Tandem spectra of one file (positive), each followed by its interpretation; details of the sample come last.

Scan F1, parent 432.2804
87.044/4.9 <C4H7O2+>,
89.060/100.0 <C4H9O2+ (piece *CCOCCO)>,
107.070/2.2,
131.070/2.1,
133.086/59.7 <C6H13O3+ (piece *CCOCCOCCO)>,
177.112/13.7 <C8H17O4+ (piece *CCOCCOCCOCCO)>,
415.253/8.1 <C18H39O10+ (loss of NH3)>
-> [M+NH4]+ of C18H38O10, probably Nonaethylene glycol, OCCOCCOCCOCCOCCOCCOCCOCCOCCO. (p = 0.88). tR 2.6 min.
Ranked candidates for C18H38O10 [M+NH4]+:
  Nonaethylene glycol, OCCOCCOCCOCCOCCOCCOCCOCCOCCO: 88%
  other: 12%

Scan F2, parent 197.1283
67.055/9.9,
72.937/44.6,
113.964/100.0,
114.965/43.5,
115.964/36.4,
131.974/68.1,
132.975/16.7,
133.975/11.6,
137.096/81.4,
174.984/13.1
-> Ion formula probably C10H17N2O2+. This spectrum alone may not be enough to confirm it. Some main peaks are unassigned, so the spectrum may be mixed. tR 2.6 min.

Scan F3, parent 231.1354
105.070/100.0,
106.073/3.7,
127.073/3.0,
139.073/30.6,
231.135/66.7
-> Tentatively 2-N-[(2-methylphenyl)methyl]-1,3,5-triazine-2,4,6-triamine, Cc1ccccc1CNc1nc(N)nc(N)n1 (C11H14N6, [M+H]+). Class: Benzene and substituted derivatives. (p = 0.51). tR 2.7 min.
Ranked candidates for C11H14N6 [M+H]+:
  2-N-[(2-methylphenyl)methyl]-1,3,5-triazine-2,4,6-triamine, Cc1ccccc1CNc1nc(N)nc(N)n1: 51%
  2-N-[(4-methylphenyl)methyl]-1,3,5-triazine-2,4,6-triamine, Cc1ccc(CNc2nc(N)nc(N)n2)cc1: 4%
  other: 45%

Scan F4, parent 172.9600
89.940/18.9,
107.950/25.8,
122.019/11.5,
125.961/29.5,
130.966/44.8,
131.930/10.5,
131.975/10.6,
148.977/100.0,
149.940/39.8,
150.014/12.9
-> Reads as inorganic or metal-containing ion. (p = 0.80). tR 2.7 min.

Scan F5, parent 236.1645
86.096/8.9 <C5H12N+ (loss of C9H10O2)>,
218.154/41.0 <C14H20NO+ (loss of H2O)>,
236.163/100.0 <C14H22NO2+ precursor>
-> Composition C14H22NO2+; not identified further. This scan alone may not settle the call. (p = 0.96). tR 2.7 min.

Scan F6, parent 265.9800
62.917/3.5,
70.925/3.8,
116.083/3.8,
117.057/45.5 <C8H7N+•>,
143.073/30.3 <C10H9N+•>,
176.980/3.7,
220.906/4.8,
223.970/100.0 <C9H7BrNO+ (loss of C2H2O)>,
224.974/6.6,
265.980/30.1 <C11H9BrNO2+ precursor>
-> Ion C11H9BrNO2+, likely [M+H]+ of C11H8BrNO2; structure open. (p = 0.71). tR 2.7 min.

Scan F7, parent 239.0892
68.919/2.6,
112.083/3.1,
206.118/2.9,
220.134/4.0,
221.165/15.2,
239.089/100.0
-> Ion formula probably C10H16NaO5+. This ion alone may not settle the call. tR 2.8 min.

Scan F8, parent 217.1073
57.900/3.8,
83.049/18.6 <C5H7O+ (loss of C5H10O4)>,
87.044/5.2 <C4H7O2+ (loss of C6H10O3)>,
111.044/40.0 <C6H7O2+ (loss of C4H10O3)>,
127.076/5.9 <C7H11O2+ (loss of C3H6O3)>,
129.055/8.6 <C6H9O3+ (loss of C4H8O2)>,
155.070/100.0 <C8H11O3+ (loss of C2H6O2)>,
157.026/5.7,
173.081/17.1 <C8H13O4+ (loss of C2H4O)>,
217.107/54.8 <C10H17O5+ precursor>
-> Ion C10H17O5+, likely [M+H]+ of C10H16O5; structure open. (p = 0.81). tR 2.8 min.
Ranked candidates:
  Lactone G (AA-DEG), O=C1CCCCC(=O)OCCOCCO1 as [M+H]+: 30%
  bis(2-hydroxyethyl) hexanedioate, O=C(CCCCC(=O)OCCO)OCCO as [M+H-H2O]+: 17%
  other: 53%

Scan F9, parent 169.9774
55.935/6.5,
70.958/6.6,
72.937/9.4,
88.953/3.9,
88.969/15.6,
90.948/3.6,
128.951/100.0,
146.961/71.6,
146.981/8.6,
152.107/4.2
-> Reads as inorganic or metal-containing ion. (p = 0.80). tR 2.8 min.

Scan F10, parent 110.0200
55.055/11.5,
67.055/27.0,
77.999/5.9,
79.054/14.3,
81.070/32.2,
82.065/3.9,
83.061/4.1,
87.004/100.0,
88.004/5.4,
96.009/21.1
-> Reads as magnesium adduct ion (MgC2H4N3O+). This scan alone may not settle the call. (p = 0.90). tR 2.8 min.

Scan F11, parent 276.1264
86.006/22.8 <C3H4NS+ (loss of C9H18O4)>,
93.070/25.0 <C7H9+ (loss of C5H13NO4S)>,
97.011/33.8 <C5H5S+ (loss of C7H17NO4)>,
132.011/34.2 <C4H6NO2S+ (loss of C8H16O2)>,
154.122/34.2 <C9H16NO+ (loss of C3H6O3S)>,
172.133/21.6 <C9H18NO2+ (loss of C3H4O2S)>,
212.110/45.3 <C11H18NOS+ (loss of CH2O2 + H2O)>,
230.121/33.8 <C11H20NO2S+ (loss of CH2O2)>,
258.116/22.9 <C12H20NO3S+ (loss of H2O)>,
276.126/100.0 <C12H22NO4S+ precursor>
-> Tentatively 2-(7-carboxyheptyl)-1,3-thiazolidine-4-carboxylic acid, O=C(O)CCCCCCCC1NC(C(=O)O)CS1 (C12H21NO4S, [M+H]+). Class: Carboxylic acids and derivatives. (p = 0.68). tR 2.8 min.
Ranked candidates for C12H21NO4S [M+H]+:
  2-(7-carboxyheptyl)-1,3-thiazolidine-4-carboxylic acid, O=C(O)CCCCCCCC1NC(C(=O)O)CS1: 68%
  other: 32%

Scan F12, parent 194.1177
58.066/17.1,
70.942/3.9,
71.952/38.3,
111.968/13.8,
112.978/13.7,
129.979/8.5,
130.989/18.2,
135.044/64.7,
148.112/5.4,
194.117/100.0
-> Ion C11H16NO2+, likely [M]+ of C11H16NO2; structure open. tR 2.8 min.

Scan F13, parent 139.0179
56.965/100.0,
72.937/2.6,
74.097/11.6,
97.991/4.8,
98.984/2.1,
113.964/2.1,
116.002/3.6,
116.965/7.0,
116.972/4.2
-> Reads as inorganic or metal-containing ion. (p = 0.80). tR 2.8 min.

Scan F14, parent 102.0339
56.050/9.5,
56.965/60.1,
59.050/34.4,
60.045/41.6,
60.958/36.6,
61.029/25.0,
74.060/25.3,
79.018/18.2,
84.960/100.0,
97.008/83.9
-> Ion formula probably C7H4N+. Possibly formed in the source. Some main peaks are unassigned, so the spectrum may be mixed. tR 2.8 min.

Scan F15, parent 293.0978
71.086/5.1 <C5H11+>,
74.060/8.4 <C3H8NO+>,
88.039/8.9 <C3H6NO2+>,
99.080/9.9 <C6H11O+ (loss of C4H6N2O7)>,
122.027/19.2,
132.066/70.5 <C5H10NO3+ (loss of C5H7NO5)>,
160.060/100.0 <C6H10NO4+ (piece *CCN(CC(=O)O)CC(=O)O)>,
171.102/9.3 <C9H15O3+ (loss of CH2N2O5)>,
203.073/15.1,
293.098/11.3 <C10H17N2O8+ precursor>
-> [M+H]+ of C10H16N2O8, probably EDTA, O=C(O)CN(CCN(CC(=O)O)CC(=O)O)CC(=O)O. Class: Carboxylic acids and derivatives. (p = 0.89). tR 2.9 min.
Ranked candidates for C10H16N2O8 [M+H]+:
  EDTA, O=C(O)CN(CCN(CC(=O)O)CC(=O)O)CC(=O)O: 89%
  other: 11%

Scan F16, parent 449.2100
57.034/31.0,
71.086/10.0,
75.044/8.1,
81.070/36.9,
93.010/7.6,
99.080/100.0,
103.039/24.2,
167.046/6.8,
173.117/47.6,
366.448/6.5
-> Tentative formulas, best first: C23H33N2O5S+ (83% of fragment height). Small ions: 173.117 C9H17O3+, 103.039 C4H7O3+, 99.080 C6H11O+, 81.070 C6H9+, 75.044 C3H7O2+, 71.086 C5H11+, 57.034 C3H5O+. tR 2.9 min.

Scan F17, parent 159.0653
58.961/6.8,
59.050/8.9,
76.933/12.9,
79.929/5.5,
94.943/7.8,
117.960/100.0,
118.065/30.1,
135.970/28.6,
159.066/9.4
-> Reads as inorganic or metal-containing ion. (p = 0.80). tR 2.9 min.

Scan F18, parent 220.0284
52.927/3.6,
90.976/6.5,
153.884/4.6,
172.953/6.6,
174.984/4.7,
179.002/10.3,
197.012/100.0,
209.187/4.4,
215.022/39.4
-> Reads as metal adduct ion. (p = 0.87). tR 3.0 min.

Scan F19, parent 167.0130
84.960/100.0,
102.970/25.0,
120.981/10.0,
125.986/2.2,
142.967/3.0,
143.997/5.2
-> Reads as inorganic or metal-containing ion. (p = 0.80). tR 3.0 min.

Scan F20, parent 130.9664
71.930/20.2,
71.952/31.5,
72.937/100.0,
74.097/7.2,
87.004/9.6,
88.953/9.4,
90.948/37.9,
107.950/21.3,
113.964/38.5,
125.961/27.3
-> Reads as inorganic or metal-containing ion. (p = 0.80). tR 3.0 min.

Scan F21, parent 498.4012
100.112/39.5,
209.165/32.1,
210.149/31.1 <C12H20NO2+>,
226.193/11.3,
308.316/5.4,
353.802/5.5,
435.333/27.0,
453.343/100.0 <C23H49O8+ (loss of C2H7N)>,
454.345/8.7,
491.911/5.3
-> Ion formula probably C25H56NO8+. This spectrum alone may not be enough to confirm it. (p = 0.56). tR 3.0 min.

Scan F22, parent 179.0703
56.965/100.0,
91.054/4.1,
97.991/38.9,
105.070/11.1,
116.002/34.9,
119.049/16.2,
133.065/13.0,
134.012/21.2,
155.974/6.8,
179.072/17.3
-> Composition C10H11O3+; not identified further. Possibly formed in the source. Some main peaks are unassigned, so the spectrum may be mixed. tR 3.0 min.

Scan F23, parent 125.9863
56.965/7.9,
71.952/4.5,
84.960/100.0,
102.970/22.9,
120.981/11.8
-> Reads as calcium adduct ion (CaC3H4NO2+). (p = 0.65). tR 3.1 min.

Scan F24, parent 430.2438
81.070/9.3 <C6H9+>,
84.081/9.5 <C5H10N+ tetrahydropyridinium (piperidine type)>,
99.044/5.9 <C5H7O2+>,
102.091/9.8 <C5H12NO+>,
115.039/12.2 <C5H7O3+ (piece *C(=O)CCC(=O)OC)>,
123.117/31.6 <C9H15+>,
159.065/28.3 <C7H11O4+ (piece *CCOC(=O)CCC(=O)OC)>,
216.123/100.0 <C10H18NO4+>,
217.127/5.6,
430.243/19.9 <C21H36NO8+ precursor>
-> [M+H]+ of C21H35NO8, probably COC(=O)CCC(=O)OCCN1C(C)(C)CC(OC(=O)CCC(=O)OC)CC1(C)C. (p = 0.78). tR 3.1 min.
Ranked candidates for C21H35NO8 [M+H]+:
  COC(=O)CCC(=O)OCCN1C(C)(C)CC(OC(=O)CCC(=O)OC)CC1(C)C: 78%
  other: 22%

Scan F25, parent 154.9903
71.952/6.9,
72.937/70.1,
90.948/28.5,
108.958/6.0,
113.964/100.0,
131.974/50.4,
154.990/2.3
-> Reads as inorganic or metal-containing ion. (p = 0.80). tR 3.1 min.

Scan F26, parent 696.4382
87.044/20.2 <C4H7O2+>,
89.060/100.0 <C4H9O2+ (piece *CCOCCO)>,
100.103/2.0,
116.023/2.2,
121.900/2.1,
131.070/5.0 <C6H11O3+>,
133.086/55.8 <C6H13O3+ (piece *CCOCCOCCO)>,
177.112/13.9 <C8H17O4+ (piece *CCOCCOCCOCCO)>,
251.867/2.5,
497.717/2.4
-> [M+NH4]+ of C30H62O16, probably HO-PEG15-OH, OCCOCCOCCOCCOCCOCCOCCOCCOCCOCCOCCOCCOCCOCCOCCO. Class: Organooxygen compounds. (p = 0.89). tR 3.2 min.
Ranked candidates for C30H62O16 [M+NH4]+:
  HO-PEG15-OH, OCCOCCOCCOCCOCCOCCOCCOCCOCCOCCOCCOCCOCCOCCOCCO: 89%
  other: 11%

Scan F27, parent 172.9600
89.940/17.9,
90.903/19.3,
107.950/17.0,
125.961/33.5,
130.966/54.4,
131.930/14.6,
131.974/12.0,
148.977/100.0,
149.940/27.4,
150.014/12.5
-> Reads as inorganic or metal-containing ion. (p = 0.80). tR 3.2 min.

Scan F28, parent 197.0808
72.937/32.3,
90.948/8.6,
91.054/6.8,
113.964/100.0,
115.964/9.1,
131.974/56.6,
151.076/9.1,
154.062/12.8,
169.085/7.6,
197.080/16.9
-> Ion C10H13O4+, likely [M+H]+ of C10H12O4; structure open. Some main peaks are unassigned, so the spectrum may be mixed. tR 3.3 min.

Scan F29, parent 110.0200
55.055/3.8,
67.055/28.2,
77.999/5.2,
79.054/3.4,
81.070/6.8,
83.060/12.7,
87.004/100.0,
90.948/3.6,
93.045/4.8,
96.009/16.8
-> Reads as magnesium adduct ion (MgC2H4N3O+). This scan alone may not settle the call. (p = 0.90). tR 3.3 min.

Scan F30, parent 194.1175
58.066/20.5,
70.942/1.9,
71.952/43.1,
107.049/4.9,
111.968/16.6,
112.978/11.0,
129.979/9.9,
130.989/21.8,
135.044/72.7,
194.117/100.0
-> Ion C11H16NO2+, likely [M]+ of C11H16NO2; structure open. tR 3.3 min.

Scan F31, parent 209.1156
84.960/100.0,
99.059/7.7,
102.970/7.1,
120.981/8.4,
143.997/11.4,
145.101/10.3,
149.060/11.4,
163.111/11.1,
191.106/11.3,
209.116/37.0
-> Losses from the precursor: H2O to 191.106, CH2O2 to 163.111. Small ions: 145.101 C11H13+. tR 3.3 min.

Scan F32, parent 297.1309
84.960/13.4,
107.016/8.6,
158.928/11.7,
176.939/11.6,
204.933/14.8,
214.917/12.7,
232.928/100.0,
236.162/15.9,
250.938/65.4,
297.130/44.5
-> Reads as inorganic or metal-containing ion. (p = 0.80). tR 3.3 min.

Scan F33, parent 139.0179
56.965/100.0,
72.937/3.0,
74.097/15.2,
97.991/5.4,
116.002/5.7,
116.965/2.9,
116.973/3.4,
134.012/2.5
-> Reads as inorganic or metal-containing ion. (p = 0.80). tR 3.3 min.

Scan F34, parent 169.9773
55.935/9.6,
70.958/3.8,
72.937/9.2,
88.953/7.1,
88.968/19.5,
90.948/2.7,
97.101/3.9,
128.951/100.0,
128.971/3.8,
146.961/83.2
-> Reads as inorganic or metal-containing ion. (p = 0.80). tR 3.4 min.

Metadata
Organism: Homo sapiens
MS platform: Q Exactive
Time: Visit1
Extract: methanol-water (4:1)
Material: blood plasma
Clinical group: sleep deprivation
Sampling clock time: 17:20
Method: C18 positive mode Q Exactive
Title: ONR Primary - Human-Plasma
